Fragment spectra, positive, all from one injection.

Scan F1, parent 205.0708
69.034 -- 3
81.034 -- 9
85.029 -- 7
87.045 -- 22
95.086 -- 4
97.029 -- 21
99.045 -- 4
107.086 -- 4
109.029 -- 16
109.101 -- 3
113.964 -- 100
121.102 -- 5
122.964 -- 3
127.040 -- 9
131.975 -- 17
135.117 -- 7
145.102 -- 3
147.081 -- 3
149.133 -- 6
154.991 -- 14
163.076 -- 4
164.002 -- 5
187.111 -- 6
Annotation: C8H13O6+; most likely C8H12O6 as [M+H]+. No structure assigned. Retention 815 s.

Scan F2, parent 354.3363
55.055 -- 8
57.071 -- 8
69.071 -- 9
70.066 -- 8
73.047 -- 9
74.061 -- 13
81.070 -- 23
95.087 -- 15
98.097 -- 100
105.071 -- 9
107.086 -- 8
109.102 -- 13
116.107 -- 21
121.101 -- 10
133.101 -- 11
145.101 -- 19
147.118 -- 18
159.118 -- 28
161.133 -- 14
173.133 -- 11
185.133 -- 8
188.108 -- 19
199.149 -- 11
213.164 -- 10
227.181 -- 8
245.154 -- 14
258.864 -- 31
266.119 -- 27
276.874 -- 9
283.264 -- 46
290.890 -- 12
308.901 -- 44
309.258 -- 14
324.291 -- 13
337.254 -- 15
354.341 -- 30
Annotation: C22H44NO2+; most likely C22H43NO2 as [M+H]+. No structure assigned. Retention 817 s.
Fragment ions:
- 55.055: C4H7+
- 57.071: C4H9+
- 69.071: C5H9+
- 70.066: C4H8N+
- 74.061: C3H8NO+
- 81.070: C6H9+
- 95.087: C7H11+
- 98.097: C6H12N+
- 105.071: C8H9+
- 107.086: C8H11+
- 109.102: C8H13+
- 116.107: C6H14NO+
- 121.101: C9H13+
- 133.101: C10H13+
- 145.101: C11H13+
- 147.118: C11H15+
- 159.118: C12H15+
- 161.133: C12H17+
- 173.133: C13H17+
- 283.264: C18H35O2+ loss of C4H9N
- 324.291: C20H38NO2+ loss of C2H6
- 354.341: C22H44NO2+ (precursor)

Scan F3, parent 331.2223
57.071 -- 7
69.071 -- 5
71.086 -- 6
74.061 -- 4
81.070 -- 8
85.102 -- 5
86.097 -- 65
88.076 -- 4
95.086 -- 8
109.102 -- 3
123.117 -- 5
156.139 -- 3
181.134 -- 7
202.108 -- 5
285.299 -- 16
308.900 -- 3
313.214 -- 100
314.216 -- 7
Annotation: Tentative composition C16H31N2O5+. This spectrum alone may not be enough to confirm it. Retention 818 s.
Fragment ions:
- 57.071: C4H9+
- 69.071: C5H9+
- 71.086: C5H11+
- 74.061: C3H8NO+
- 81.070: C6H9+
- 85.102: C6H13+
- 86.097: C5H12N+
- 95.086: C7H11+
- 123.117: C9H15+
- 181.134: C10H17N2O+
- 202.108: C9H16NO4+
- 313.214: C16H29N2O4+ loss of H2O
Candidates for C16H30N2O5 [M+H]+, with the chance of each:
- CCCCCCCCCC(O)CC(=O)NCC(=O)NCC(=O)O (in silico) 11%
- not listed 89%

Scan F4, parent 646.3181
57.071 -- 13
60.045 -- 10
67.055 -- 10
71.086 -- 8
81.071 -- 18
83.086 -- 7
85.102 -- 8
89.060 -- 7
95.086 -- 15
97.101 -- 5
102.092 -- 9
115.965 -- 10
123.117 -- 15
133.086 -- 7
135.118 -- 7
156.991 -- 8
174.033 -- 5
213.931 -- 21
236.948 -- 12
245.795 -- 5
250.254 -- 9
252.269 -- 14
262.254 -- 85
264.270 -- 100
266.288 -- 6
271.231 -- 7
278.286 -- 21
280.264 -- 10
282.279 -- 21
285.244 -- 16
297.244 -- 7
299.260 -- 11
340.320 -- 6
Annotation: Fragments with one fitting formula: 135.118 C10H15+, 123.117 C9H15+, 102.092 C5H12NO+, 97.101 C7H13+, 95.086 C7H11+, 89.060 C4H9O2+, 85.102 C6H13+, 83.086 C6H11+, 81.071 C6H9+, 71.086 C5H11+, 67.055 C5H7+, 60.045 C2H6NO+, 57.071 C4H9+. Retention 814 s.

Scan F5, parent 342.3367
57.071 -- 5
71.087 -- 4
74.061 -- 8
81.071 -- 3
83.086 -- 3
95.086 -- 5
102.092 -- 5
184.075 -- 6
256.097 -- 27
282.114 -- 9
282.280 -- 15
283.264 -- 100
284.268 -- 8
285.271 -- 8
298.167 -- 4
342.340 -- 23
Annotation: Tentative composition C21H44NO2+. Retention 818 s.
Fragment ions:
- 57.071: C4H9+
- 74.061: C3H8NO+
- 95.086: C7H11+
- 102.092: C5H12NO+
- 282.280: C18H36NO+ loss of C3H8O
- 283.264: C18H35O2+ loss of C3H9N
- 342.340: C21H44NO2+ (precursor)
Candidates, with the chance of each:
- hexadecanoylcholine, CCCCCCCCCCCCCCCC(=O)OCC[N+](C)(C)C as [M]+ 29%
- CCCCCCCCCCCCCCCC(=O)OCCNC(C)C as [M+H]+ (in silico) 3%
- not listed 68%

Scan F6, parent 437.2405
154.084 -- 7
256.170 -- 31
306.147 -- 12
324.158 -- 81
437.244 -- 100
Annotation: Formula candidates: C24H34N2NaO4+ 0.19. Retention 817 s.

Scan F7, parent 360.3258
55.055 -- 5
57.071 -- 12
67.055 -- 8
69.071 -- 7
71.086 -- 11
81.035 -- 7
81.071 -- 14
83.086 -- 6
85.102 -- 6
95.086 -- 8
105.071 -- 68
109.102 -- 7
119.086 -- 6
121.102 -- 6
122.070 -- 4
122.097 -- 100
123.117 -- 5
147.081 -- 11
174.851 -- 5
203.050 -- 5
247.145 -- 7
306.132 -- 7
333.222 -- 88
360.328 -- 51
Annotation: C24H42NO+; most likely C24H41NO as [M+H]+. No structure assigned. Retention 814 s.
Fragment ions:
- 55.055: C4H7+
- 57.071: C4H9+
- 67.055: C5H7+
- 69.071: C5H9+
- 71.086: C5H11+
- 81.035: C5H5O+
- 81.071: C6H9+
- 83.086: C6H11+
- 85.102: C6H13+
- 95.086: C7H11+
- 105.071: C8H9+
- 109.102: C8H13+
- 119.086: C9H11+
- 121.102: C9H13+
- 122.097: C8H12N+
- 123.117: C9H15+
- 147.081: C10H11O+
- 360.328: C24H42NO+ (precursor)
Candidates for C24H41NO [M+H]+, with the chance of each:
- C16 0 N-Acyl 2-phenylethylamine, CCCCCCCCCCCCCCCC(=O)NCCc1ccccc1 16%
- not listed 84%

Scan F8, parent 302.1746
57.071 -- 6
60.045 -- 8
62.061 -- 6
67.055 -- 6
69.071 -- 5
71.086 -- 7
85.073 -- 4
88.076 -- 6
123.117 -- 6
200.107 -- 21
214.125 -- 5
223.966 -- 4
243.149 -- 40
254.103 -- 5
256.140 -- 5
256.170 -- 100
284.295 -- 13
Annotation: Tentative composition C18H24NO3+. Retention 817 s.
Fragment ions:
- 57.071: C4H9+
- 60.045: C2H6NO+
- 62.061: C2H8NO+
- 67.055: C5H7+
- 69.071: C5H9+
- 71.086: C5H11+
- 88.076: C4H10NO+
- 123.117: C9H15+
- 200.107: C13H14NO+
- 256.170: C17H22NO+ loss of CH2O2

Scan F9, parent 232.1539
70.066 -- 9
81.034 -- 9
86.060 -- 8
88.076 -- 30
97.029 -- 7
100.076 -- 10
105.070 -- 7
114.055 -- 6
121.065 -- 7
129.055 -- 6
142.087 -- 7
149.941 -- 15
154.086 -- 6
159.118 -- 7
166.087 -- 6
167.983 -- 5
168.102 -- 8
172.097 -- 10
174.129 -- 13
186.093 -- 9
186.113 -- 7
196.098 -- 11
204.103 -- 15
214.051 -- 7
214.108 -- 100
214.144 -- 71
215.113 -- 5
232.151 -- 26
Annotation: Tentative composition C11H22NO4+. Retention 818 s.

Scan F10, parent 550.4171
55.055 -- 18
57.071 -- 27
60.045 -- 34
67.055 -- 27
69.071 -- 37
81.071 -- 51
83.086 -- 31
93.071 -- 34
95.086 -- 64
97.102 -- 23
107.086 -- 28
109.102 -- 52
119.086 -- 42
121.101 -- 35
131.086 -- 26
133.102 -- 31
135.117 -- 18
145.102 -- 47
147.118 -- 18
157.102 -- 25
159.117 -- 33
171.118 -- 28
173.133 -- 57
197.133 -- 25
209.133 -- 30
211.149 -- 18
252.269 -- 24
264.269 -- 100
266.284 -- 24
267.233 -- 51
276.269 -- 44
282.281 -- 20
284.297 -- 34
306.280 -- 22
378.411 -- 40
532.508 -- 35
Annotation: Fragments with one fitting formula: 173.133 C13H17+, 171.118 C13H15+, 159.117 C12H15+, 157.102 C12H13+, 147.118 C11H15+, 145.102 C11H13+, 135.117 C10H15+, 133.102 C10H13+, 131.086 C10H11+, 121.101 C9H13+, 119.086 C9H11+, 109.102 C8H13+, 107.086 C8H11+, 97.102 C7H13+, 95.086 C7H11+, 93.071 C7H9+, 83.086 C6H11+, 81.071 C6H9+, 69.071 C5H9+, 67.055 C5H7+, 57.071 C4H9+, 55.055 C4H7+. Retention 820 s.

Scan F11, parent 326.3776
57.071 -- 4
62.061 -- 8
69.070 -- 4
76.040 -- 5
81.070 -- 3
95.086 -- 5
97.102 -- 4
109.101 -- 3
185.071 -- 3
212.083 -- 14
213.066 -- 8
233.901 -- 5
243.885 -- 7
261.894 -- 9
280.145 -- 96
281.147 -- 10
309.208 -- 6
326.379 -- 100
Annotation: Tentative composition C22H48N+. This spectrum alone may not be enough to confirm it. Some main peaks are unassigned, so the spectrum may be mixed. Retention 814 s.

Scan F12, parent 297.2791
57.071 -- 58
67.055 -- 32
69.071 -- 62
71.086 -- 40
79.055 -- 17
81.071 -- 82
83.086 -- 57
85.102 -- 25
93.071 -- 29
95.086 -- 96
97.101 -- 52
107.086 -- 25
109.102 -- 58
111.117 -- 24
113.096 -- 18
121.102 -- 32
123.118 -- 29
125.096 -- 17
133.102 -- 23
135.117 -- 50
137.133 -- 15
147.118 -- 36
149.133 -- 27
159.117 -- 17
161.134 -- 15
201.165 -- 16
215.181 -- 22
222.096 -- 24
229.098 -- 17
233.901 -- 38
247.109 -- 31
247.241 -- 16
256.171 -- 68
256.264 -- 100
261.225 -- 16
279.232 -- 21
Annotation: C19H37O2+; most likely C19H36O2 as [M+H]+. No structure assigned. Retention 817 s.
Fragment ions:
- 57.071: C4H9+
- 67.055: C5H7+
- 69.071: C5H9+
- 71.086: C5H11+
- 79.055: C6H7+
- 81.071: C6H9+
- 83.086: C6H11+
- 85.102: C6H13+
- 93.071: C7H9+
- 95.086: C7H11+
- 97.101: C7H13+
- 107.086: C8H11+
- 109.102: C8H13+
- 111.117: C8H15+
- 113.096: C7H13O+
- 121.102: C9H13+
- 123.118: C9H15+
- 125.096: C8H13O+
- 133.102: C10H13+
- 135.117: C10H15+
- 137.133: C10H17+
- 147.118: C11H15+
- 149.133: C11H17+
- 161.134: C12H17+

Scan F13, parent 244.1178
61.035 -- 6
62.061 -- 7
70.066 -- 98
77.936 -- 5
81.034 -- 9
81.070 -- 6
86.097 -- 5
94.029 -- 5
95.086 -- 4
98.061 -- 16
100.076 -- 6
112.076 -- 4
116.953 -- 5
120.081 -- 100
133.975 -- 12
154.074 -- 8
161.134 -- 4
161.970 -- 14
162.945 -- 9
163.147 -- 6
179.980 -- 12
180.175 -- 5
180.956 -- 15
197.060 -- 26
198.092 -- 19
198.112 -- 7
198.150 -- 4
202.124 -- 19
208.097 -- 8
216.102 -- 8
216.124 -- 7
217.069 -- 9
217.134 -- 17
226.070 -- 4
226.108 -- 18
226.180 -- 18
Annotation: Tentative composition C11H18NO5+. This spectrum alone may not be enough to confirm it. Retention 819 s.
Fragment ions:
- 81.034: C5H5O+
- 81.070: C6H9+
- 95.086: C7H11+
- 208.097: C11H14NO3+ loss of 2 H2O
- 216.124: C10H18NO4+ loss of CO
- 226.108: C11H16NO4+ loss of H2O

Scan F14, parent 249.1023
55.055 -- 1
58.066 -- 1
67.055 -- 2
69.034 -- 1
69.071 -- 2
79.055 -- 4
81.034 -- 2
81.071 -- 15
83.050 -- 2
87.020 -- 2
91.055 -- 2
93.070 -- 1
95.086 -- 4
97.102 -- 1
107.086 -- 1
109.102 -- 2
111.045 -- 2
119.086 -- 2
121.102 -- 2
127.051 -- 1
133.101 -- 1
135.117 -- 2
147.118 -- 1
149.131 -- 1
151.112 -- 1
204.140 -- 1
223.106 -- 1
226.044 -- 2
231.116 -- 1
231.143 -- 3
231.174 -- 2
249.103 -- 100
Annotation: Formula candidates: C16H13N2O+ 0.50. Top candidate: [M+H]+ of C16H12N2O. If C16H13N2O+: fragments: 91.055 C7H7+, 83.050 C5H7O+, 81.034 C5H5O+, 79.055 C6H7+, 69.034 C4H5O+, 67.055 C5H7+, 55.055 C4H7+. Retention 817 s.

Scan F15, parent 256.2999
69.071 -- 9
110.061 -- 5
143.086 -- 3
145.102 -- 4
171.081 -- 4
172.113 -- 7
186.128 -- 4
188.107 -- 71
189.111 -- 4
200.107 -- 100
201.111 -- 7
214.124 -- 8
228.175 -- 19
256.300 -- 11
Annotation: Not annotated. Retention 817 s.

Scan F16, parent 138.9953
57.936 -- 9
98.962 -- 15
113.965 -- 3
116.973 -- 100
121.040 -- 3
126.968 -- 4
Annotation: Reads as inorganic or metal-containing ion. Retention 819 s.

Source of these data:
Source given for the study: cereal vinegar sediment (food)
MS platform: Q Exactive HF-X
Study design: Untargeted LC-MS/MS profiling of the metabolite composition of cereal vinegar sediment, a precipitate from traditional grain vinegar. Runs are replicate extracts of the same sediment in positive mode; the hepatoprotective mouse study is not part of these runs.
Material: cereal vinegar sediment
Method: positive mode, HSS T3, Q Exactive HF-X
Extract: 80% methanol
Dataset: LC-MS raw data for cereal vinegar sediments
